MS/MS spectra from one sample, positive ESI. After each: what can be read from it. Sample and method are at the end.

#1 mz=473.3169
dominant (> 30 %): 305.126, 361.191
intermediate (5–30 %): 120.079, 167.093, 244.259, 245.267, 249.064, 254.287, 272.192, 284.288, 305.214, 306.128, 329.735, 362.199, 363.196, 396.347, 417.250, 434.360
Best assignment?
Best ion formula, uncertain: C29H46O3P+. A better scan would help confirm this. Retention 9.2 min.

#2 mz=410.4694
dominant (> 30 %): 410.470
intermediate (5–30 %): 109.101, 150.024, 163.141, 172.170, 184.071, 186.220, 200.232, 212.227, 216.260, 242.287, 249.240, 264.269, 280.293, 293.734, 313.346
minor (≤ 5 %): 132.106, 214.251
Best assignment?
By mass alone: 172.170 C10H22NO+, 109.101 C8H13+. Retention 9.3 min.

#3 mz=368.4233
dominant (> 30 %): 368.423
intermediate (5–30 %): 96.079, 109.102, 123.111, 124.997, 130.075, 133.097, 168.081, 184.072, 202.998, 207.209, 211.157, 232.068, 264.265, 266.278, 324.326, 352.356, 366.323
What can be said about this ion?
Best ion formula, uncertain: C25H54N+. A better scan would help confirm this. Retention 9.3 min.

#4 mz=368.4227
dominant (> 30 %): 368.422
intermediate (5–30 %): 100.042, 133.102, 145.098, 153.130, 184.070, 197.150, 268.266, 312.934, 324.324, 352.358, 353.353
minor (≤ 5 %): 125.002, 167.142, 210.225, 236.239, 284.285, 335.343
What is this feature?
By mass alone: 133.102 C10H13+. Retention 9.3 min.

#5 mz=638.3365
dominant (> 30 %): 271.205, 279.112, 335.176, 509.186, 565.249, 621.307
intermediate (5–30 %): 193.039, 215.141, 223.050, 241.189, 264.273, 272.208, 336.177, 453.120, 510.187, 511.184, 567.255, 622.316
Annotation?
Best ion formula, uncertain: C33H54NO7P2+. Confidence 0.58. Retention 9.4 min.
Annotated peaks: 622.316 C33H52O7P2+•; 621.307 C33H51O7P2+ (NH3 lost); 565.249 C29H43O7P2+ (C4H11N lost); 509.186 C25H35O7P2+; 453.120 C21H27O7P2+; 271.205 C19H27O+; 215.141 C15H19O+; 193.039 C3H15O5P2+
Structure candidates for C33H50O7P2 [M+NH4]+, most likely first: 0.12 CC(C)(C)c1ccc(OP2OCC3(CO2)COP(=O)(Oc2ccc(C(C)(C)C)cc2C(C)(C)C)OC3)c(C(C)(C)C)c1; 0.88 other

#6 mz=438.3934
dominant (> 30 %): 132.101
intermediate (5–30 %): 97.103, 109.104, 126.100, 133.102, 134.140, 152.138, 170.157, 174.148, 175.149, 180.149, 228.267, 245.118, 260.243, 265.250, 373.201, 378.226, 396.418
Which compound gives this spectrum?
Best ion formula, uncertain: C27H52NO3+. A better scan would help confirm this. Some main peaks are unassigned, so the spectrum may be mixed. Retention 9.5 min.

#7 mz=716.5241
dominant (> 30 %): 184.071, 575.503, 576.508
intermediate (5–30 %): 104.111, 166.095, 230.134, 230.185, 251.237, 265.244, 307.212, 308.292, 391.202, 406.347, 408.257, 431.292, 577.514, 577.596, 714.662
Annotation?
Composition C39H75NO8P+; not identified further. Class: Glycerophospholipids. A better scan would help confirm this. Confidence 0.93. Retention 9.5 min.
Annotated peaks: 577.514 C37H69O4+; 576.508 C33H71NO4P+; 575.503 C37H67O4+; 431.292 C23H44O5P+; 308.292 C20H38NO+; 251.237 C17H31O+

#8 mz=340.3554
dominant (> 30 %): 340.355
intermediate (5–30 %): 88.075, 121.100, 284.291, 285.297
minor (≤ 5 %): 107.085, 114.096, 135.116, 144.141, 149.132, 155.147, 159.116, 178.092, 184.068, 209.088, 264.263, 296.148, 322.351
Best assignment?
C22H46NO+; most likely C22H45NO as [M+H]+. No structure assigned. Retention 9.6 min.

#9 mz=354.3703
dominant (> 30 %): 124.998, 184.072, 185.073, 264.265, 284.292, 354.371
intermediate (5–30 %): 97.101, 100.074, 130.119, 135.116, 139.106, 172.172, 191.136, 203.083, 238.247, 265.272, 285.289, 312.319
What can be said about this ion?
By mass alone: 135.116 C10H15+, 97.101 C7H13+. Retention 9.6 min.

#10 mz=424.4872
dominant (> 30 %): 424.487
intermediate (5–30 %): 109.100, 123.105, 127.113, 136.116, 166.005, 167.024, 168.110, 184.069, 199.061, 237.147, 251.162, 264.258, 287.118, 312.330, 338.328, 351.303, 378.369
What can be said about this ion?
Best ion formula, uncertain: C29H62N+. A better scan would help confirm this. Some main peaks are unassigned, so the spectrum may be mixed. Retention 9.6 min.

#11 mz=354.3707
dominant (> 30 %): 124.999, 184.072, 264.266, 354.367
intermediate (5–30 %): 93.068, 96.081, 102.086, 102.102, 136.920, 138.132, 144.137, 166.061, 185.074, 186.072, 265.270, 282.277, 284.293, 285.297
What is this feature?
By mass alone: 102.102 C4H12N3+, 96.081 C6H10N+. Retention 9.7 min.

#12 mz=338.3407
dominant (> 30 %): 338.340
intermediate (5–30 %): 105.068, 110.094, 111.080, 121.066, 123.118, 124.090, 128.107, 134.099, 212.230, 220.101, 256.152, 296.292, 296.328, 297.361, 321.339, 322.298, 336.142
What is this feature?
Best ion formula, uncertain: C22H44NO+. A better scan would help confirm this. Retention 9.8 min.

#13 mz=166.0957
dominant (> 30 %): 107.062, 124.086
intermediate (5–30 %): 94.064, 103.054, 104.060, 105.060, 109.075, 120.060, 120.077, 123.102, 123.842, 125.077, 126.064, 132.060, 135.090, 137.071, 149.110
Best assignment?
C8H12N3O+; most likely C8H11N3O as [M+H]+. No structure assigned. A better scan would help confirm this. Confidence 0.72. Retention 10.0 min.
Annotated peaks: 137.071 C7H9N2O+ (CH3N lost); 124.086 C6H10N3+ (C2H2O lost); 109.075 C6H9N2+ (C2H3NO lost)
Structure candidates for C8H11N3O [M+H]+, most likely first: 0.13 N-(4,6-dimethylpyrimidin-2-yl)acetamide, CC(=O)Nc1nc(C)cc(C)n1; 0.87 other

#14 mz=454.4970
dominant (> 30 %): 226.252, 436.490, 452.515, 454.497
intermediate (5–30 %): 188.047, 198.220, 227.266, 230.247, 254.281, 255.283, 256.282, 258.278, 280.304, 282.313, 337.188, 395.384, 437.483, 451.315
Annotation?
Composition C30H64NO+; not identified further. A better scan would help confirm this. Retention 10.1 min.

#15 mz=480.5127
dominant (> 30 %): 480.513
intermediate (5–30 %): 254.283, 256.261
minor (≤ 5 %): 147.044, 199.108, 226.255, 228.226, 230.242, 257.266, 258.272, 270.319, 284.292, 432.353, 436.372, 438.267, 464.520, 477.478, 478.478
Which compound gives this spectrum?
Best ion formula, uncertain: C32H66NO+. Retention 10.2 min.

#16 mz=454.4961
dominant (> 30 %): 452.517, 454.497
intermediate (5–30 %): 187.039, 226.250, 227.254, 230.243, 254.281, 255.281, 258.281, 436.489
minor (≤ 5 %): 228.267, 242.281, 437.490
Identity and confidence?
Best ion formula, uncertain: C30H64NO+. A better scan would help confirm this. Some main peaks are unassigned, so the spectrum may be mixed. Retention 10.3 min.

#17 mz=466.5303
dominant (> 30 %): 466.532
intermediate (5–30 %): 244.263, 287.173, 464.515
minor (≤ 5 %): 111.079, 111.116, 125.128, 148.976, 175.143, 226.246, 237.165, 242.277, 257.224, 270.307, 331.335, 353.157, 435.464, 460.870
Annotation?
Best ion formula, uncertain: C32H68N+. A better scan would help confirm this. Retention 10.6 min.

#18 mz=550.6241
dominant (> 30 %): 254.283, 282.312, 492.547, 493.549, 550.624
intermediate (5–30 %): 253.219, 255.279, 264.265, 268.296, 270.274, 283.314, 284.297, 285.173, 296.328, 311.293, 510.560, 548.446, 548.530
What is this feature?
Best ion formula, uncertain: C38H80N+. Some main peaks are unassigned, so the spectrum may be mixed. Retention 10.7 min.

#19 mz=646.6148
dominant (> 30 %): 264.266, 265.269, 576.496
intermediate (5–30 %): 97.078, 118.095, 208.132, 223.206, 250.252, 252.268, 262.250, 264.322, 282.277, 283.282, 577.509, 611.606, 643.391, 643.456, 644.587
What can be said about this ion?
Composition C42H80NO3+; not identified further. A better scan would help confirm this. Retention 10.9 min.

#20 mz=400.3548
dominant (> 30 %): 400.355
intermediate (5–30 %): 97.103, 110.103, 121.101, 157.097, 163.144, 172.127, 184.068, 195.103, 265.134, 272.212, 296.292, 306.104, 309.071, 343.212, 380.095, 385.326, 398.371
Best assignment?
Best ion formula, uncertain: C27H46NO+. A better scan would help confirm this. Retention 10.9 min.

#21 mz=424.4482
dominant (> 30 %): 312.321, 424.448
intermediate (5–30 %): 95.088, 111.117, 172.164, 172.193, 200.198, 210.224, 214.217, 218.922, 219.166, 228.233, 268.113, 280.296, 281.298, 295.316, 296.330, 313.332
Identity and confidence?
Best ion formula, uncertain: C28H58NO+. A better scan would help confirm this. Retention 11.2 min.

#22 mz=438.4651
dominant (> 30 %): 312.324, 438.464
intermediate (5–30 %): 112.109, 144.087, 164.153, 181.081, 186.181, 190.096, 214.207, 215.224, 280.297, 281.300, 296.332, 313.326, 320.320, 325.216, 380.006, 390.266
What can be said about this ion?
Best ion formula, uncertain: C29H60NO+. Retention 11.6 min.

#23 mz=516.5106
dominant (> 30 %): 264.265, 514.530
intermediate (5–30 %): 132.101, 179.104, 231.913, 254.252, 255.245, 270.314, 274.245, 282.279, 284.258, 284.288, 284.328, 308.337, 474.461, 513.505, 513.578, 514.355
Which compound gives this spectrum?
Best ion formula, uncertain: C35H66NO+. Some main peaks are unassigned, so the spectrum may be mixed. Retention 11.6 min.

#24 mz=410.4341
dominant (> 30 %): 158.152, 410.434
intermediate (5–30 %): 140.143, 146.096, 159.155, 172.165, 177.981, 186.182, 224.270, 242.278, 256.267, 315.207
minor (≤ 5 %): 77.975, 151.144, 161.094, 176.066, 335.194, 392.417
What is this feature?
Best ion formula, uncertain: C27H56NO+. A better scan would help confirm this. Some main peaks are unassigned, so the spectrum may be mixed. Retention 11.9 min.

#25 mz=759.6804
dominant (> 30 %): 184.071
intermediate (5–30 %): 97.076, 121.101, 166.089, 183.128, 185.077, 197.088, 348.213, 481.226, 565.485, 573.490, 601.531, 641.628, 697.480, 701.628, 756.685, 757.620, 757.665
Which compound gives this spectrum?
By mass alone: 121.101 C9H13+, 97.076 C5H9N2+. Retention 12.0 min.

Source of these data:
Organism: Homo sapiens
Mass spectrometer: maXis
Treatment: culture in medium at set pH
Material: cystic fibrosis sputum
Clinical group: cystic fibrosis
Dose: pH 5.5
Title: WinCF pH Experiment Dec 2015
Repository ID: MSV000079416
